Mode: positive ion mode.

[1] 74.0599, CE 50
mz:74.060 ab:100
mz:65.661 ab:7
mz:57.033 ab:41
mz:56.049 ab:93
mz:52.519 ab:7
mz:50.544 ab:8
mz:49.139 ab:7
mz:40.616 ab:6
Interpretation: Likely formula C3H7NO ([M+H]+, ion C3H8NO+). RT 16.8 min.
Structure candidates for C3H7NO [M+H]+, most likely first: Aminoacetone, CC(=O)CN (39%); Propanamide, CCC(N)=O (9%); 2-aminoprop-2-en-1-ol, C=C(N)CO (3%); something else (49%)
Annotated peaks: 56.049 C3H6N+ (H2O lost); 57.033 C3H5O+ (NH3 lost); 74.060 precursor

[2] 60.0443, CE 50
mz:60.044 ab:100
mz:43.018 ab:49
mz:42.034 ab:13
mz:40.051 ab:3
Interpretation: Composition C2H6NO+; not identified further. RT 16.7 min.
Structure candidates for C2H5NO [M+H]+, most likely first: N-Methylformamide, CNC=O (8%); Aminoacetaldehyde, NCC=O (3%); something else (89%)
Annotated peaks: 42.034 C2H4N+ (H2O lost); 43.018 C2H3O+ (NH3 lost); 60.044 precursor

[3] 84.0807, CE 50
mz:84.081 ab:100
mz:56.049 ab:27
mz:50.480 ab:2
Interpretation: Composition C5H10N+; not identified further. A better scan would help confirm this. RT 16.7 min.
Structure candidates for C5H11NO [M+H-H2O]+, most likely first: Prolinol, OCC1CCCN1 (16%); something else (84%)
Annotated peaks: 56.049 C3H6N+ (C2H4 lost); 84.081 precursor

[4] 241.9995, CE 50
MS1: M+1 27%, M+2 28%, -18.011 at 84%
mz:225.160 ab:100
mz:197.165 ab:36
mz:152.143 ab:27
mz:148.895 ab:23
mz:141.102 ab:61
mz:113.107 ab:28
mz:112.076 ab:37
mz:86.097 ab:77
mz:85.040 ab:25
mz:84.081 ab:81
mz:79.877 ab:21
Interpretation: No confident formula. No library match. RT 16.8 min.

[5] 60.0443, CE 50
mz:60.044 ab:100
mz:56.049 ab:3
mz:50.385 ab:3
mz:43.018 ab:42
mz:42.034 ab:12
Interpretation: [M+H]+ of C2H5NO; a weak lead is Acetamide, CC(N)=O or something close to it. RT 16.8 min.
Structure candidates for C2H5NO [M+H]+, most likely first: Acetamide, CC(N)=O (48%); something else (52%)
Annotated peaks: 42.034 C2H4N+ (H2O lost); 43.018 C2H3O+ (NH3 lost); 60.044 precursor

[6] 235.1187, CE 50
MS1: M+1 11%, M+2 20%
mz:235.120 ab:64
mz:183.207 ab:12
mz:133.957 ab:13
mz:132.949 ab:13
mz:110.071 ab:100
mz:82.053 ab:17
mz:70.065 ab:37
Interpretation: Likely Cyclo(his-pro), O=C1C(Cc2cnc[nH]2)N=C(O)C2CCCN12 (C11H14N4O2, [M+H]+). RT 16.8 min.
Structure candidates for C11H14N4O2 [M+H]+, most likely first: Cyclo(his-pro), O=C1C(Cc2cnc[nH]2)N=C(O)C2CCCN12 (83%); something else (17%)
Annotated peaks: 70.065 C4H8N+ pyrrolinium (proline/pyrrolidine immonium); 110.071 C5H8N3+ histidine immonium; 235.120 precursor

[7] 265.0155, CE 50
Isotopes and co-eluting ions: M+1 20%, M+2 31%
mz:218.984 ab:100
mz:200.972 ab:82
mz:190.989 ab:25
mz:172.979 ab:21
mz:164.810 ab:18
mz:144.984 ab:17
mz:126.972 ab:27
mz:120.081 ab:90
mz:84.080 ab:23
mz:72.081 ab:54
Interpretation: Reads as inorganic or metal-containing ion. RT 16.8 min.

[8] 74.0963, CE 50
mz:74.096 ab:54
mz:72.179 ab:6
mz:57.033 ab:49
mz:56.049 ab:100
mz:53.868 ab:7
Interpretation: Composition C4H12N+; not identified further. The spectrum may be mixed. RT 16.8 min.

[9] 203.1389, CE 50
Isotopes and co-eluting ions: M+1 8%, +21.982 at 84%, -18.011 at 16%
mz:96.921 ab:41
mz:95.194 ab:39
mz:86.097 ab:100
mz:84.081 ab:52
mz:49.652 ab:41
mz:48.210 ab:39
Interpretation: Composition C9H19N2O3+; not identified further. Much of the strong signal is not assigned to this ion. RT 16.8 min.

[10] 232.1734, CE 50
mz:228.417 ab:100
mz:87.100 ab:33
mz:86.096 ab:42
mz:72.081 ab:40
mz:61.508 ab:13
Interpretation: Composition C11H23N2O3+; not identified further. What was isolated is the M+1 isotope of that ion. RT 16.8 min.

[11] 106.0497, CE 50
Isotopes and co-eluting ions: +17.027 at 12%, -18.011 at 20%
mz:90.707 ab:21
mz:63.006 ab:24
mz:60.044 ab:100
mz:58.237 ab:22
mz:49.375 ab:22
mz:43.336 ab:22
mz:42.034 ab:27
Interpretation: Tentatively SERINE, NC(CO)C(=O)O (C3H7NO3, [M+H]+). RT 16.8 min.
Structure candidates for C3H7NO3 [M+H]+, most likely first: SERINE, NC(CO)C(=O)O (51%); something else (49%)
Annotated peaks: 42.034 C2H4N+ (CH2O2 + H2O lost); 60.044 C2H6NO+ (CH2O2 lost)

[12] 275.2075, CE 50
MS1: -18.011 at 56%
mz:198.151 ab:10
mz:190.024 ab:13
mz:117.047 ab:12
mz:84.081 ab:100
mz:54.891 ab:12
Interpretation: Likely formula C12H26N4O3 ([M+H]+, ion C12H27N4O3+). A better scan would help confirm this. RT 16.7 min.
Annotated peaks: 84.081 C5H10N+

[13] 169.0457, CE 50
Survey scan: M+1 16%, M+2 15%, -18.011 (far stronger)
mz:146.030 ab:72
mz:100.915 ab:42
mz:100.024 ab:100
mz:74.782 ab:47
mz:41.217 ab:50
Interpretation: Probably not a sample metabolite as such: magnesium adduct ion, MgC5H9N2O3+. A better scan would help confirm this. RT 16.9 min.

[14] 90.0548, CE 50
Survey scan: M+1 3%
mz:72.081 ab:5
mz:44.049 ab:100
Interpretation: Tentatively Alanine, CC(N)C(=O)O (C3H7NO2, [M+H]+). Likely class: Carboxylic acids and derivatives. RT 16.7 min.
Structure candidates for C3H7NO2 [M+H]+, most likely first: Alanine, CC(N)C(=O)O (51%); Sarcosine, CNCC(=O)O (13%); something else (36%)
Annotated peaks: 44.049 C2H6N+ (CH2O2 lost)

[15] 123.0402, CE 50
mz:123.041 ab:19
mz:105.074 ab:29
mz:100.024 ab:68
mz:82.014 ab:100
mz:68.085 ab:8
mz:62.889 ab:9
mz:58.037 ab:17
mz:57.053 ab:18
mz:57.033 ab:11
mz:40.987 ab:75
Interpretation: Probably not a sample metabolite as such: magnesium adduct ion, MgC4H7N2O+. The spectrum may be mixed. RT 16.8 min.

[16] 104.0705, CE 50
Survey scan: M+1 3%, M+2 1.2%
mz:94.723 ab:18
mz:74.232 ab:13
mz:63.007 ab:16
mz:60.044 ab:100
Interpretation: Composition C4H10NO2+; not identified further. RT 16.7 min.
Annotated peaks: 60.044 C2H6NO+ (C2H4O lost)

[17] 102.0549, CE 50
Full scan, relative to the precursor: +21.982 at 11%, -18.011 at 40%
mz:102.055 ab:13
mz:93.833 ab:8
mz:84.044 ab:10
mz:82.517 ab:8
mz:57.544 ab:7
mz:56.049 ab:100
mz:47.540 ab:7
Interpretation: Composition C4H8NO2+; not identified further. May be an in-source fragment. RT 16.9 min.
Annotated peaks: 56.049 C3H6N+ (CH2O2 lost); 84.044 C4H6NO+ (H2O lost); 102.055 precursor

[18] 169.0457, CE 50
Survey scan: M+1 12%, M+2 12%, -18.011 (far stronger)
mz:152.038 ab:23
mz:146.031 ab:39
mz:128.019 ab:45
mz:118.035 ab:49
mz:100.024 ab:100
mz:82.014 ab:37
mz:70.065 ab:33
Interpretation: Probably not a sample metabolite as such: magnesium adduct ion, MgC5H9N2O3+. RT 16.8 min.

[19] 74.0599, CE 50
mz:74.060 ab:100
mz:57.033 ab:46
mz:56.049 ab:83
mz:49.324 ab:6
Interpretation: Composition C3H8NO+; not identified further. May be an in-source fragment. RT 16.8 min.
Annotated peaks: 56.049 C3H6N+ (H2O lost); 57.033 C3H5O+ (NH3 lost); 74.060 precursor

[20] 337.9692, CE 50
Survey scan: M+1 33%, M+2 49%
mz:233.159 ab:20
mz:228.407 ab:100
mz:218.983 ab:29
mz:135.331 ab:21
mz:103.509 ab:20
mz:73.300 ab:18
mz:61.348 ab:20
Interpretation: Reads as inorganic or metal-containing ion. A better scan would help confirm this. RT 16.8 min.

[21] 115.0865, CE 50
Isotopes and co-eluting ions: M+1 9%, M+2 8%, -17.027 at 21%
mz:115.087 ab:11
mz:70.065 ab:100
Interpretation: Likely formula C5H10N2O ([M+H]+, ion C5H11N2O+). RT 16.8 min.
Structure candidates for C5H10N2O [M+H]+, most likely first: prolinamide, NC(=O)C1CCCN1 (30%); 3-aminopiperidin-2-one, NC1CCCNC1=O (3%); something else (67%)
Annotated peaks: 70.065 C4H8N+ (CH3NO lost); 115.087 precursor

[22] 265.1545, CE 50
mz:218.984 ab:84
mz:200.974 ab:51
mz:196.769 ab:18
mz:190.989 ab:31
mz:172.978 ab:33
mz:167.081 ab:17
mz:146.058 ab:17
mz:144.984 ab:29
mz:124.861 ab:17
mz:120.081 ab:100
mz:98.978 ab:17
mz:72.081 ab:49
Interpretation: Likely formula C14H20N2O3 ([M+H]+, ion C14H21N2O3+). Much of the strong signal is not assigned to this ion. The spectrum may be mixed. RT 16.8 min.

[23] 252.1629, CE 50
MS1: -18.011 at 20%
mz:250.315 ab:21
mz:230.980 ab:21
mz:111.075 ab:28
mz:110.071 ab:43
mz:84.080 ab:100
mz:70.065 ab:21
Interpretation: No confident formula. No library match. RT 16.7 min.

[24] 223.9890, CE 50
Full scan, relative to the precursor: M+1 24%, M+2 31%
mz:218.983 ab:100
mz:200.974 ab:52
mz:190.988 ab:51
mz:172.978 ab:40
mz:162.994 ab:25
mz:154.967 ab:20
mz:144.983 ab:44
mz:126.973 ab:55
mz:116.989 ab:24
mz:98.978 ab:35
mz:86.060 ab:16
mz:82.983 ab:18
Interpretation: Reads as inorganic or metal-containing ion. RT 16.8 min.

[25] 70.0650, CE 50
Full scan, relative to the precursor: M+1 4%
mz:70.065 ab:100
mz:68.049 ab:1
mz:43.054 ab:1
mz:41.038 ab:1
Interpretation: Composition C4H8N+; not identified further. RT 16.8 min.
Annotated peaks: 41.038 C3H5+ (CH3N lost); 43.054 C3H7+ (HCN lost); 70.065 precursor

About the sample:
Organism or sample type: Escherichia coli
Acquired on: Thermo Orbitrap Exploris 240
Strain: clinical isolate
Dose: 4x MIC
Material: culture supernatant
Time: 4 h
Title: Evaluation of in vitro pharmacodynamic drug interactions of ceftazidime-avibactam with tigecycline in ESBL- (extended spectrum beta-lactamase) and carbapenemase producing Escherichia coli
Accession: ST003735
